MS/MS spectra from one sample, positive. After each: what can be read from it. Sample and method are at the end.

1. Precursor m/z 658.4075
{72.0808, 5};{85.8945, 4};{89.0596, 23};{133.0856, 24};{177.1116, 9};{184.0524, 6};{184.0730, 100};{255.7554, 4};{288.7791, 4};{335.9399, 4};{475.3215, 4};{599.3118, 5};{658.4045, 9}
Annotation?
A weak lead: PS O-28:4, C34H60NO9P, [M+H]+. Confidence 0.55. The spectrum may be mixed. Eluted at 3.6 min. Energy setting: 30.
Peak formulas, by exact mass: 72.0808 = C4H10N+; 184.0730 = C5H15NO4P+; 658.4045 = C34H61NO9P+ (precursor)

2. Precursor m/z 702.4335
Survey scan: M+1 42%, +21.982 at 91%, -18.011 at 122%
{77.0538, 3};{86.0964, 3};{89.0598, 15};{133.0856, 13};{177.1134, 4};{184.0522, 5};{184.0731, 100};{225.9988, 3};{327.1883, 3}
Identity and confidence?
A weak lead: PS 30:3, C36H64NO10P, [M+H]+. Confidence 0.54. Eluted at 3.6 min. Energy setting: 30.
Peak formulas, by exact mass: 184.0731 = C5H15NO4P+

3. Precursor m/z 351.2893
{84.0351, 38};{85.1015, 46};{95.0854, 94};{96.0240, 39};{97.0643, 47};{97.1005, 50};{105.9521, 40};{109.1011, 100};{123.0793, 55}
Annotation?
Best ion formula, uncertain: C22H39O3+. Confidence 0.87. The spectrum may be mixed. Eluted at 3.6 min. Energy setting: 30.
Chance of each structure for C22H38O3 [M+H]+: 3-[(E)-octadec-1-enyl]oxolane-2,5-dione, CCCCCCCCCCCCCCCCC=CC1CC(=O)OC1=O 42%; 4-hydroxy-6-heptadecylpyran-2-one, CCCCCCCCCCCCCCCCCc1cc(O)cc(=O)o1 4%; 3-octadecylideneoxolane-2,5-dione, CCCCCCCCCCCCCCCCCC=C1CC(=O)OC1=O 3%; not listed 51%
Peak formulas, by exact mass: 85.1015 = C6H13+; 95.0854 = C7H11+; 97.0643 = C6H9O+; 97.1005 = C7H13+; 109.1011 = C8H13+; 123.0793 = C8H11O+

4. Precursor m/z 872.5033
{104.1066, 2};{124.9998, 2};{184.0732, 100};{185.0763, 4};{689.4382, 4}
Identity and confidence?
Best ion formula, uncertain: C46H76NNaO11P+. This ion alone may not settle the call. Confidence 0.74. The spectrum may be mixed. Eluted at 3.6 min. Energy setting: 30.

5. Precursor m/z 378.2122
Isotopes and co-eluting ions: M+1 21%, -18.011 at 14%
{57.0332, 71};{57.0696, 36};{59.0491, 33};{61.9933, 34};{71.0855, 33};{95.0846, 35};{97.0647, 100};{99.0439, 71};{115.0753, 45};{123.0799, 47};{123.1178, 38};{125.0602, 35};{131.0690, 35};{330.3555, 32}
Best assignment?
Likely formula C17H28O8 ([M+NH4]+, ion C17H32NO8+). This scan alone may not settle the call. Confidence 0.86. Eluted at 3.6 min. Energy setting: 30.
Chance of each structure for C17H28O8 [M+NH4]+: C(OCC(COCC1CO1)(COCC1CO1)COCC1CO1)C1CO1 34%; CCC(=O)OCC(COC(=O)CC)(COC(=O)CC)COC(=O)CC 5%; not listed 61%
Peak formulas, by exact mass: 57.0332 = C3H5O+; 57.0696 = C4H9+; 59.0491 = C3H7O+; 71.0855 = C5H11+; 95.0846 = C7H11+; 97.0647 = C6H9O+; 99.0439 = C5H7O2+; 115.0753 = C6H11O2+; 123.0799 = C8H11O+; 125.0602 = C7H9O2+; 131.0690 = C6H11O3+

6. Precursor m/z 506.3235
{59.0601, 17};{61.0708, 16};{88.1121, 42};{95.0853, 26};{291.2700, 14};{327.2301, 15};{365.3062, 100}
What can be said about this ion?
The ion is C25H49NO7P+. This scan alone may not settle the call. The spectrum may be mixed. Eluted at 3.6 min. Energy setting: 30.

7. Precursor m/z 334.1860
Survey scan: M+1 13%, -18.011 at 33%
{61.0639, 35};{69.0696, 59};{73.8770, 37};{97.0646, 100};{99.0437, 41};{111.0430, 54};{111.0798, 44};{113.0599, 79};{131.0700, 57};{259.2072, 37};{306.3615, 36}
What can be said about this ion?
Likely formula C15H24O7 ([M+NH4]+, ion C15H28NO7+). This scan alone may not settle the call. Confidence 0.75. Eluted at 3.6 min. Energy setting: 30.
Peak formulas, by exact mass: 61.0639 = C3H9O+; 69.0696 = C5H9+; 97.0646 = C6H9O+; 99.0437 = C5H7O2+; 111.0430 = C6H7O2+; 111.0798 = C7H11O+; 113.0599 = C6H9O2+; 131.0700 = C6H11O3+

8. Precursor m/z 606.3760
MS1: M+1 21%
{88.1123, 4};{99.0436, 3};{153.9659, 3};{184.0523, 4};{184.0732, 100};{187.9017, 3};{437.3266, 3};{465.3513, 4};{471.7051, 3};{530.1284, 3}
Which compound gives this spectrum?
A weak lead: PC 22:2;O, C30H56NO9P, [M+H]+. Confidence 0.69. Eluted at 3.6 min. Energy setting: 30.
Peak formulas, by exact mass: 184.0732 = C5H15NO4P+

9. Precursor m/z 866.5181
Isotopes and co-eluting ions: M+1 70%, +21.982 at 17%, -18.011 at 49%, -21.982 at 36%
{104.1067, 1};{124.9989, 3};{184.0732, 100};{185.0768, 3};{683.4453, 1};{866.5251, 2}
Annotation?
Best ion formula, uncertain: C46H77NO12P+. Confidence 0.62. Eluted at 3.6 min. Energy setting: 30.
Chance of each structure for C46H76NO12P [M+H]+: CCC=CCC(O)C=CC=CC=CC=CC(O)C(O)CCCC(=O)OCC(COP(=O)([O-])OCC[N+](C)(C)C)OC(=O)CCCCCCCCc1oc(CCC)c(C)c1C 22%; CCC=CCC(O)C=CC=CC=CC=CC(O)C(O)CCCC(=O)OC(COC(=O)CCCCCCCCc1oc(CCC)c(C)c1C)COP(=O)([O-])OCC[N+](C)(C)C 20%; not listed 58%
Peak formulas, by exact mass: 184.0732 = C5H15NO4P+; 866.5251 = C46H77NO12P+ (precursor)

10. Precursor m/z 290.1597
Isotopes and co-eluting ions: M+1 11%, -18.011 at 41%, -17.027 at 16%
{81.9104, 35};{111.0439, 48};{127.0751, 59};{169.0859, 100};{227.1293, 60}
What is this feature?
Best ion formula, uncertain: C13H24NO6+. Confidence 0.71. Eluted at 3.6 min. Energy setting: 30.
Peak formulas, by exact mass: 111.0439 = C6H7O2+; 127.0751 = C7H11O2+; 169.0859 = C9H13O3+

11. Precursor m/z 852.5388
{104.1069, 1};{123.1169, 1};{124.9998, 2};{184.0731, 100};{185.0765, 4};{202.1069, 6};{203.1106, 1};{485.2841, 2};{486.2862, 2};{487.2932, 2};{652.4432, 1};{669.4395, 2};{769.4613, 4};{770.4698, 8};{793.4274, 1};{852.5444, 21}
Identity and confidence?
Best ion formula, uncertain: C46H79NO11P+. Likely class: Glycerophospholipids. Confidence 0.81. Eluted at 3.6 min. Energy setting: 30.
Peak formulas, by exact mass: 184.0731 = C5H15NO4P+; 202.1069 = C9H16NO4+; 852.5444 = C46H79NO11P+ (precursor)

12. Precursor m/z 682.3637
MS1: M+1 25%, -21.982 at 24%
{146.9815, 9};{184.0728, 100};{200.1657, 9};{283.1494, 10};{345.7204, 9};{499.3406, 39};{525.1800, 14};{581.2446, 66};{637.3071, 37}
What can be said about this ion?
Ranked ion formulas (unconfirmed): C39H51F3N3O2S+, score 0.27. Eluted at 3.6 min. Energy setting: 30.

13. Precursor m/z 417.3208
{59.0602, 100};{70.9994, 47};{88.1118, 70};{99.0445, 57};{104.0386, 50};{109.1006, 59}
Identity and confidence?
The ion is C23H45O6+. This scan alone may not settle the call. Much of the strong signal is not assigned to this ion. The spectrum may be mixed. Eluted at 3.6 min. Energy setting: 30.

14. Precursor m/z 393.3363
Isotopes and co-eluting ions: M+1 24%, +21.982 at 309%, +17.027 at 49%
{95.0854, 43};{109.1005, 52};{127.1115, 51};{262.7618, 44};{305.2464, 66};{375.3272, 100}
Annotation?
Best ion formula, uncertain: C25H45O3+. Confidence 0.69. Eluted at 3.6 min. Energy setting: 30.
Peak formulas, by exact mass: 95.0854 = C7H11+; 109.1005 = C8H13+; 127.1115 = C8H15O+; 305.2464 = C20H33O2+

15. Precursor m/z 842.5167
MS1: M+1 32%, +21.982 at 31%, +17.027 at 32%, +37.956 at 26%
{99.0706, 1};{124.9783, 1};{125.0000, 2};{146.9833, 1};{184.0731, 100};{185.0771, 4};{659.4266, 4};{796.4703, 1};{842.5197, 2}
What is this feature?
Best ion formula, uncertain: C44H77NO12P+. Confidence 0.58. Eluted at 3.6 min. Energy setting: 30.
Chance of each structure for C44H76NO12P [M+H]+: CCCCCC(O)C=CC1C(O)CC(O)C1CC=CCC(=O)OCC(COP(=O)([O-])OCC[N+](C)(C)C)OC(=O)CCCCCCCCc1oc(CCC)c(C)c1C 13%; CCCCCC(O)C=CC1C(O)CC(O)C1CC=CCC(=O)OC(COC(=O)CCCCCCCCc1oc(CCC)c(C)c1C)COP(=O)([O-])OCC[N+](C)(C)C 11%; not listed 76%
Peak formulas, by exact mass: 184.0731 = C5H15NO4P+; 842.5197 = C44H77NO12P+ (precursor)

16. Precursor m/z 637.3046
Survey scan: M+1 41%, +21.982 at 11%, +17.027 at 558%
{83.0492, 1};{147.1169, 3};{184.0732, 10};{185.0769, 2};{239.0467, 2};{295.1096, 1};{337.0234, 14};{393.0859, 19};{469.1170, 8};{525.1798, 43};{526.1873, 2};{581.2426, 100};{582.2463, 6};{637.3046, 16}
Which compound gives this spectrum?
Best ion formula, uncertain: C33H51O8P2+. Confidence 0.58. Eluted at 3.6 min. Energy setting: 30.
Peak formulas, by exact mass: 184.0732 = C9H12O4+•; 337.0234 = C11H15O8P2+; 393.0859 = C15H23O8P2+; 469.1170 = C21H27O8P2+; 525.1798 = C25H35O8P2+; 581.2426 = C29H43O8P2+; 637.3046 = C33H51O8P2+ (precursor)

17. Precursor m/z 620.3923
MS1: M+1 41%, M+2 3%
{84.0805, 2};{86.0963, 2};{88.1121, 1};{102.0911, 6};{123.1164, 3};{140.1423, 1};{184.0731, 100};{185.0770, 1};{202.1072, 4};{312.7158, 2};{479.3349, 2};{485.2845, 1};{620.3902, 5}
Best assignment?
Best ion formula, uncertain: C31H59NO9P+. Eluted at 3.6 min. Energy setting: 30.
Peak formulas, by exact mass: 102.0911 = C5H12NO+; 184.0731 = C5H15NO4P+; 620.3902 = C31H59NO9P+ (precursor)

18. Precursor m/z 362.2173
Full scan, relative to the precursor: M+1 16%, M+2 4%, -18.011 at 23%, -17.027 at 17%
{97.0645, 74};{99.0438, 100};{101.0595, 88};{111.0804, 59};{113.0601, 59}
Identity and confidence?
Likely formula C17H28O7 ([M+NH4]+, ion C17H32NO7+). Confidence 0.72. Eluted at 3.6 min. Energy setting: 30.
Chance of each structure for C17H28O7 [M+NH4]+: [6-oxo-6-(2-prop-2-enoyloxyethoxy)hexyl] 6-hydroxyhexanoate, C=CC(=O)OCCOC(=O)CCCCCOC(=O)CCCCCO 11%; C=CC(=O)OCCCOC(C1COC(C)(C)O1)C1COC(C)(C)O1 4%; not listed 85%
Peak formulas, by exact mass: 97.0645 = C6H9O+; 99.0438 = C5H7O2+; 101.0595 = C5H9O2+; 111.0804 = C7H11O+; 113.0601 = C6H9O2+

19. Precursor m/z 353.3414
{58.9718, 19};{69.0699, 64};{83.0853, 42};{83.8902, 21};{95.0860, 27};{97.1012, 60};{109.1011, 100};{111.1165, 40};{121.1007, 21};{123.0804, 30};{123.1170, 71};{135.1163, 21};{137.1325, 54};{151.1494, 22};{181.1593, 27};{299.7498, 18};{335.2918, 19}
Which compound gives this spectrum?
Likely formula C23H44O2 ([M+H]+, ion C23H45O2+). Confidence 0.72. The spectrum may be mixed. Eluted at 3.6 min. Energy setting: 30.
Peak formulas, by exact mass: 69.0699 = C5H9+; 83.0853 = C6H11+; 95.0860 = C7H11+; 97.1012 = C7H13+; 109.1011 = C8H13+; 111.1165 = C8H15+; 121.1007 = C9H13+; 123.0804 = C8H11O+; 123.1170 = C9H15+; 135.1163 = C10H15+; 137.1325 = C10H17+

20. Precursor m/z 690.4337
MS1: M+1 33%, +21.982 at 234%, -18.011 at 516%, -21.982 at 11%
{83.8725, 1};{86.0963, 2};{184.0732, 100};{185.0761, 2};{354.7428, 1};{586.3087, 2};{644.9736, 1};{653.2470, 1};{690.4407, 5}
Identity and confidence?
Best ion formula, uncertain: C35H65NO10P+. This ion alone may not settle the call. Confidence 0.81. Eluted at 3.6 min. Energy setting: 30.
Peak formulas, by exact mass: 184.0732 = C5H15NO4P+; 690.4407 = C35H65NO10P+ (precursor)

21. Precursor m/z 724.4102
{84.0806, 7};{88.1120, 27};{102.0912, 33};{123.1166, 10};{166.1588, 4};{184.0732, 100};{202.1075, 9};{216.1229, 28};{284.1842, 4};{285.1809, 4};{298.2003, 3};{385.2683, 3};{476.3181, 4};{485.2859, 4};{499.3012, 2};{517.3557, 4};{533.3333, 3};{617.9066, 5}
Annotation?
Small ions: 123.1166 C9H15+, 102.0912 C5H12NO+, 88.1120 C5H14N+, 84.0806 C5H10N+. The spectrum may be mixed. Eluted at 3.6 min. Energy setting: 30.

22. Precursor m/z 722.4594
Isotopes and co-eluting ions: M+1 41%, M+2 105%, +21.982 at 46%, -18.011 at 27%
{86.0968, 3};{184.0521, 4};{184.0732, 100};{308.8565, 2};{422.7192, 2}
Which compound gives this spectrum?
A weak lead: PC 28:2;O3, C36H68NO11P, [M+H]+. This scan alone may not settle the call. Confidence 0.65. Eluted at 3.6 min. Energy setting: 30.
Peak formulas, by exact mass: 184.0732 = C5H15NO4P+

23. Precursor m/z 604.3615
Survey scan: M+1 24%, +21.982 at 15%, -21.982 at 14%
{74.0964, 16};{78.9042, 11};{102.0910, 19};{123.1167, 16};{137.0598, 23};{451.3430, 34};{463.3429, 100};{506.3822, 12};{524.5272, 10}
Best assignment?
Neutral losses: C2H8NO4P to 463.3429. Small ions: 137.0598 C8H9O2+, 123.1167 C9H15+, 102.0910 C5H12NO+, 74.0964 C4H12N+. Eluted at 3.6 min. Energy setting: 30.

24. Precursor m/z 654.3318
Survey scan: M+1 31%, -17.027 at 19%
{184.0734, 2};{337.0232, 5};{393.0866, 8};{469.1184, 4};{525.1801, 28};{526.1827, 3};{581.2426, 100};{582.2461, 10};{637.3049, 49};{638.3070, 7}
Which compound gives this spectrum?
[M+NH4]+ of C33H50O8P2; a weak lead is CC(C)(C)c1ccc(OP2(=O)OCC3(CO2)COP(=O)(Oc2ccc(C(C)(C)C)cc2C(C)(C)C)OC3)c(C(C)(C)C)c1 or something close to it. This scan alone may not settle the call. Confidence 0.51. Eluted at 3.6 min. Energy setting: 30.
Chance of each structure for C33H50O8P2 [M+NH4]+: CC(C)(C)c1ccc(OP2(=O)OCC3(CO2)COP(=O)(Oc2ccc(C(C)(C)C)cc2C(C)(C)C)OC3)c(C(C)(C)C)c1 36%; CC(C)(C)c1cccc(C(C)(C)C)c1OP1(=O)OCC2(CO1)COP(=O)(Oc1c(C(C)(C)C)cccc1C(C)(C)C)OC2 (in silico) 5%; not listed 59%
Peak formulas, by exact mass: 337.0232 = C11H15O8P2+; 393.0866 = C15H23O8P2+; 525.1801 = C25H35O8P2+; 581.2426 = C29H43O8P2+; 637.3049 = C33H51O8P2+

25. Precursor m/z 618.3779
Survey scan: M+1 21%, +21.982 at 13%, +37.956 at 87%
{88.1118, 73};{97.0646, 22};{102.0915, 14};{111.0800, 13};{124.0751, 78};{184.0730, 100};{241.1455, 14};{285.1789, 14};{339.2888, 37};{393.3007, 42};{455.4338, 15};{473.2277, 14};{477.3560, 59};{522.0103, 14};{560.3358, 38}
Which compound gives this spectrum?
Best ion formula, uncertain: C31H57NO9P+. This scan alone may not settle the call. Confidence 0.69. Eluted at 3.6 min. Energy setting: 30.
Peak formulas, by exact mass: 88.1118 = C5H14N+; 97.0646 = C6H9O+; 102.0915 = C5H12NO+; 111.0800 = C7H11O+; 124.0751 = C7H10NO+; 184.0730 = C5H15NO4P+; 241.1455 = C16H19NO+•; 339.2888 = C21H39O3+; 473.2277 = C23H38O8P+; 477.3560 = C29H49O5+

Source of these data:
Organism: Caenorhabditis elegans
Instrument: Thermo Orbitrap ID-X Tribrid
Time: day 1 adult
Medium: NGM plates with OP50, 51 mM NaCl
Method: positive mode lipidomics, C18
Genotype: wild type
Material: whole worms (day 1 adults)
This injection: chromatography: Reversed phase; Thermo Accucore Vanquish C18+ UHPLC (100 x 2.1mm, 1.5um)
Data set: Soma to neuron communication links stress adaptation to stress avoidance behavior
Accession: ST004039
